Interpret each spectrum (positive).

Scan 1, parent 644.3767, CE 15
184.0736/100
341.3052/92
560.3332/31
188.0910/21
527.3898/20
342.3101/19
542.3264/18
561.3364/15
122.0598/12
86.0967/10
Ion formula probably C29H59NO12P+. The call may need more than this one scan. (p = 0.67). Eluted at 545 s.
Candidates for C29H58NO12P [M+H]+, with the chance of each: CCCCCCCCCCCCCCCCCC(=O)OCC(O)COP(=O)(O)OCCNCC1(O)OCC(O)C(O)C1O, p=0.13; CCCCCCCCCCCCCCCCCC(=O)OC(CO)COP(=O)(O)OCCNCC1(O)OCC(O)C(O)C1O, p=0.04; CCCCCCCCCCCCCCCCCC(=O)OCC(O)COP(=O)(O)OCCNC1OC(CO)C(O)C(O)C1O (in silico), p=0.04; other, p=0.79
Peaks: 86.0967: C5H12N+; 122.0598: C7H8NO+; 188.0910: C8H14NO4+; 341.3052: C21H41O3+

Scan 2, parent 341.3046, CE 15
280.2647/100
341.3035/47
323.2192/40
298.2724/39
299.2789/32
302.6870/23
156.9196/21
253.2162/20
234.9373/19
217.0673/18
Ion formula probably C21H41O3+. May be an in-source fragment. Much of the strong signal is not assigned to this ion. Eluted at 547 s.

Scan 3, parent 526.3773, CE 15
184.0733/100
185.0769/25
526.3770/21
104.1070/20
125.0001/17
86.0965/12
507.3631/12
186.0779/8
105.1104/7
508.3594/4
Ion formula probably C26H55NO7P+. The selected precursor is its M+2 isotope peak. (p = 0.60). Eluted at 551 s.

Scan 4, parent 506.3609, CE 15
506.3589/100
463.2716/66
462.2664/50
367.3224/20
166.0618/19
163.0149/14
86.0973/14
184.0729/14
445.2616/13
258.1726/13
Ion formula probably C26H53NO6P+. Another ion of the same compound would help confirm this. Eluted at 552 s.

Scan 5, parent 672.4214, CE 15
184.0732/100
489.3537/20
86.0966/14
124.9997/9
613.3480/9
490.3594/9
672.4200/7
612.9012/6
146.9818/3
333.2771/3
Ion formula probably C33H64NNaO9P+. (p = 0.63). Eluted at 559 s.
Peaks: 86.0966: C5H12N+; 613.3480: C30H55NaO9P+ loss of C3H9N; 672.4200: precursor

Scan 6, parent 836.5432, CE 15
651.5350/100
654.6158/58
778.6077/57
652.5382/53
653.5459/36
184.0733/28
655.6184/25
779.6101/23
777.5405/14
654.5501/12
C46H79NO10P+; most likely C46H78NO10P as [M+H]+. No structure assigned. Eluted at 561 s.

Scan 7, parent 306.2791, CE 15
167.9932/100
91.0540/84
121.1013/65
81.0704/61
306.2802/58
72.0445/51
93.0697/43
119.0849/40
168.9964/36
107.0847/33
Ion formula probably C20H36NO+. The call may need more than this one scan. (p = 0.67). Eluted at 564 s.
Candidates for C20H35NO [M+H]+, with the chance of each: 4-(tetradecylamino)phenol, CCCCCCCCCCCCCCNc1ccc(O)cc1, p=0.39; CCCCCCCCCCCCCNc1ccc(OC)cc1, p=0.05; 4-(12-methyltridecylamino)phenol, CC(C)CCCCCCCCCCCNc1ccc(O)cc1, p=0.05; other, p=0.51
Peaks: 72.0445: C3H6NO+; 81.0704: C6H9+; 91.0540: C7H7+; 93.0697: C7H9+; 107.0847: C8H11+; 119.0849: C9H11+; 121.1013: C9H13+; 306.2802: precursor

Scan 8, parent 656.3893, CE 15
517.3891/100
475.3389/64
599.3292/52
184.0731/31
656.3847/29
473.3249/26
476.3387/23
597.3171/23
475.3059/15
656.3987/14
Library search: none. Formula: undetermined. Mass differences fit C3H9N to 597.3171. Eluted at 569 s.

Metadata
Instrument: Waters SYNAPT G2-S
